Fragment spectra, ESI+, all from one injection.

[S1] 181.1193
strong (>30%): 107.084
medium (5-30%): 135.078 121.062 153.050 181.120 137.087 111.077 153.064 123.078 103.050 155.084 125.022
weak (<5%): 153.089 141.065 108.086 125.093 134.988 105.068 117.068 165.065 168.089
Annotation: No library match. No confident formula. Neutral losses: C2H6O to 135.078. Fragments with one fitting formula: 107.084 C8H11+. Observed at 6.0 min. Energy setting: 12.

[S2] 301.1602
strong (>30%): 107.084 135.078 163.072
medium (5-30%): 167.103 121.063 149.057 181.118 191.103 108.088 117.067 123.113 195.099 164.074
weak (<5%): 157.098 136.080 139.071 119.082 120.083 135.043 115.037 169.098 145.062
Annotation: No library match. No confident formula. Fragments with one fitting formula: 107.084 C8H11+. Observed at 6.0 min. Energy setting: 22.

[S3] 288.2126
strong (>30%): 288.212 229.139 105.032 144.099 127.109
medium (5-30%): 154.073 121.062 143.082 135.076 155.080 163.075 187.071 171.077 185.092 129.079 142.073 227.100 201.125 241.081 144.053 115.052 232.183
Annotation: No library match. No confident formula. Neutral losses: C3H9N to 229.139. Observed at 6.0 min. Energy setting: 21.

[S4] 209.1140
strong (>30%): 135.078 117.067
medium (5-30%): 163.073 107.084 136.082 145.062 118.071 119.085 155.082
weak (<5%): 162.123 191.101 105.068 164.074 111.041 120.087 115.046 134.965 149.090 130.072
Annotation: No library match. No confident formula. Neutral losses: C2H6O to 163.073. Observed at 6.0 min. Energy setting: 14.

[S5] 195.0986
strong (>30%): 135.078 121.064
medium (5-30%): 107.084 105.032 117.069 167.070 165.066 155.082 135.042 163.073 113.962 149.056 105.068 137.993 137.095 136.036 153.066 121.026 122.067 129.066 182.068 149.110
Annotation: Ion formula probably C9H16NaO3+. This spectrum alone may not be enough to confirm it. Observed at 6.0 min. Energy setting: 13.
Fragment ions: 149.056 C7H10NaO2+ (loss of C2H6O); 137.095 C9H13O+ (loss of H3NaO2); 135.078 C7H12NaO+ (loss of C2H4O2); 121.064 C8H9O+ (loss of CH7NaO2); 121.026 C5H6NaO2+ (loss of C4H10O); 117.069 C9H9+ (loss of H7NaO3); 107.084 C8H11+ (loss of CH5NaO3); 105.068 C8H9+ (loss of CH7NaO3)

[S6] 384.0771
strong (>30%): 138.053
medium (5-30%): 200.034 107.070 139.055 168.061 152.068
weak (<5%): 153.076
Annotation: Tentatively Pantoprazole, COc1ccnc(CS(=O)c2nc3cc(OC(F)F)ccc3[nH]2)c1OC (C16H15F2N3O4S, [M+H]+). Likely class: Benzimidazoles. Observed at 6.1 min. Energy setting: 28.
Chance of each structure for C16H15F2N3O4S [M+H]+: Pantoprazole, COc1ccnc(CS(=O)c2nc3cc(OC(F)F)ccc3[nH]2)c1OC (0.54); none of these (0.46)
Fragment ions: 200.034 C8H7FNO4+; 168.061 C9H8F2N+; 138.053 C7H8NO2+; 107.070 C4H11O3+

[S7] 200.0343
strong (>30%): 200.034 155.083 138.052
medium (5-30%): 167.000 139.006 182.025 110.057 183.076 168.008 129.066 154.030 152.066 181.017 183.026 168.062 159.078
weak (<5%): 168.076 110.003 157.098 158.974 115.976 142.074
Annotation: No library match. No confident formula. Neutral losses: H2O to 182.025, CH4O to 168.008, CH2O2 to 154.030. Observed at 6.1 min. Energy setting: 14.

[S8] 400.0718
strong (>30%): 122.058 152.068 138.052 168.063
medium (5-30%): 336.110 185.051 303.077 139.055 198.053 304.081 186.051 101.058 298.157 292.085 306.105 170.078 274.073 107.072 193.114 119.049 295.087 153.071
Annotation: Tentatively COc1ccnc(CS(=O)(=O)c2nc3ccc(OC(F)F)cc3[nH]2)c1OC (C16H15F2N3O5S, [M+H]+). Observed at 6.1 min. Energy setting: 30.

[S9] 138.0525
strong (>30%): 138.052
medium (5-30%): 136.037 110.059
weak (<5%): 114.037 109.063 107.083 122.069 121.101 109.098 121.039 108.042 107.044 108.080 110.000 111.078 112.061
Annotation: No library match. No confident formula. Fragments with one fitting formula: 110.059 C6H8NO+. Observed at 6.1 min. Energy setting: 9.

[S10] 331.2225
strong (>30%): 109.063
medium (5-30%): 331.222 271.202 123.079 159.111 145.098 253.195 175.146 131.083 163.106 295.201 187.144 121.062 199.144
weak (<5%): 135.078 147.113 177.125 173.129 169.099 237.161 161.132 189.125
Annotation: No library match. No confident formula. Neutral losses: C2H4O2 to 271.202. Fragments with one fitting formula: 163.106 C6H15N2O3+. Observed at 6.2 min. Energy setting: 24.

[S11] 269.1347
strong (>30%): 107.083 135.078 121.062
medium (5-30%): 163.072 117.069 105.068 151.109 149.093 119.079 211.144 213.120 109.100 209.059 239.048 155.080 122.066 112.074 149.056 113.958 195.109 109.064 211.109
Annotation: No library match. No confident formula. Neutral losses: C6H10O5 to 107.083. Fragments with one fitting formula: 117.069 C9H9+, 109.100 C8H13+, 105.068 C8H9+. Observed at 6.2 min. Energy setting: 19.

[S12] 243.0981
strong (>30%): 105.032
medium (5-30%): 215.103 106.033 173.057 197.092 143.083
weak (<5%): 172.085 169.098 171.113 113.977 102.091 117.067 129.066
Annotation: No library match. Candidate ion formulas, none certain: C8H20O6P+ 0.36; C13H16NaO3+ 0.11. Neutral losses: CO to 215.103. Observed at 6.2 min. Energy setting: 17.

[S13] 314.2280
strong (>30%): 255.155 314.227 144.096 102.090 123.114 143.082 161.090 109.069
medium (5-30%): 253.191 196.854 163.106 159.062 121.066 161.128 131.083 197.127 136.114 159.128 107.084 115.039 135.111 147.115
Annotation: Ion formula probably C15H33NNaO4+. Another ion of the same compound would help confirm this. Observed at 6.2 min. Energy setting: 23.

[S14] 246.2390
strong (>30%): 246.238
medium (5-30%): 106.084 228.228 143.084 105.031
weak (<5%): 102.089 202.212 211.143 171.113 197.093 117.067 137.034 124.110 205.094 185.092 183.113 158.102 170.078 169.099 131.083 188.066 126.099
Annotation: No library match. No confident formula. Neutral losses: H2O to 228.228. Observed at 6.2 min. Energy setting: 17.

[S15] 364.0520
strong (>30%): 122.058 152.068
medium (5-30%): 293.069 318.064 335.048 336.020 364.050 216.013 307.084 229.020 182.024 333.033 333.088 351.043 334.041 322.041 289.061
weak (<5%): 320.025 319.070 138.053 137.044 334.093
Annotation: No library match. No confident formula. Neutral losses: C2H4 to 336.020. Observed at 6.2 min. Energy setting: 27.

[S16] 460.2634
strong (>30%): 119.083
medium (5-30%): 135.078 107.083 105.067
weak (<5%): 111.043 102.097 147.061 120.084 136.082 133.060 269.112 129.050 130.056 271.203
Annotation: Ion formula probably C26H38NO6+. A better scan would help confirm this. Much of the strong signal is not assigned to this ion. Observed at 6.3 min. Energy setting: 34.

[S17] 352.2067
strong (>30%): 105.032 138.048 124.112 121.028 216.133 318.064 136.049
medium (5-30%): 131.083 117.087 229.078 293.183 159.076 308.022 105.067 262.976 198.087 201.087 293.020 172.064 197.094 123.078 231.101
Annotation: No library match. No confident formula. Fragments with one fitting formula: 124.112 C8H14N+. Observed at 6.3 min. Energy setting: 26.

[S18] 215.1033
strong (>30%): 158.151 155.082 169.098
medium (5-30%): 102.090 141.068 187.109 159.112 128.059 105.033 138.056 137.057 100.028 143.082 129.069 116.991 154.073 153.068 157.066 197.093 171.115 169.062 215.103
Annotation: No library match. No confident formula. Neutral losses: CO to 187.109, CH2O2 to 169.098, C2H4O2 to 155.082, C6H6 to 137.057. Observed at 6.3 min. Energy setting: 15.

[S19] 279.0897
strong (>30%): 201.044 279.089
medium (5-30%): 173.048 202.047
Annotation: Likely Triphenylphosphine oxide, O=P(c1ccccc1)(c1ccccc1)c1ccccc1 (C18H15OP, [M+H]+). Likely class: Benzene and substituted derivatives. Observed at 6.3 min. Energy setting: 20.
Chance of each structure for C18H15OP [M+H]+: Triphenylphosphine oxide, O=P(c1ccccc1)(c1ccccc1)c1ccccc1 (0.73); none of these (0.27)
Fragment ions: 279.089 C18H16OP+ precursor; 201.044 C12H10OP+ from *P(=O)(c1ccccc1)c1ccccc1

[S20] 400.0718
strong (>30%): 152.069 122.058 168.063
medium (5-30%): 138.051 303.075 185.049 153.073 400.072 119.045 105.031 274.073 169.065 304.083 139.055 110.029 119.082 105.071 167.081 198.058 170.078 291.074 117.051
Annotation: Tentatively COc1ccnc(CS(=O)(=O)c2nc3ccc(OC(F)F)cc3[nH]2)c1OC (C16H15F2N3O5S, [M+H]+). Likely class: Benzimidazoles. Observed at 6.3 min. Energy setting: 30.
Chance of each structure for C16H15F2N3O5S [M+H]+: COc1ccnc(CS(=O)(=O)c2nc3ccc(OC(F)F)cc3[nH]2)c1OC (0.56); none of these (0.44)
Fragment ions: 400.072 C16H16F2N3O5S+ precursor; 185.049 C11H6FN2+; 152.069 C8H10NO2+; 122.058 C7H8NO+; 119.045 C3H7N2O3+; 105.071 C5H10FO+; 105.031 C5H3N3+•

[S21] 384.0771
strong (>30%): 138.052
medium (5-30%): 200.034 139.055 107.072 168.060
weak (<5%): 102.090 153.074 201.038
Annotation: Tentatively Pantoprazole, COc1ccnc(CS(=O)c2nc3cc(OC(F)F)ccc3[nH]2)c1OC (C16H15F2N3O4S, [M+H]+). Observed at 6.4 min. Energy setting: 28.

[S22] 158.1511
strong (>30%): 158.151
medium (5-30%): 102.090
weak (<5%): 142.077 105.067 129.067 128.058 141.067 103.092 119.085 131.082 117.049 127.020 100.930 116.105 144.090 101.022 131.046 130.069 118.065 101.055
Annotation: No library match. No confident formula. Neutral losses: C4H8 to 102.090. Observed at 6.4 min. Energy setting: 10.

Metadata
Organism: Homo sapiens
Instrument: Agilent 6550 QTOF
Sample metadata: material: follicular fluid; method: RPLC positive mode; clinical group: unexplained infertility; sample source: Follicular fluid; fertility status: UI
Data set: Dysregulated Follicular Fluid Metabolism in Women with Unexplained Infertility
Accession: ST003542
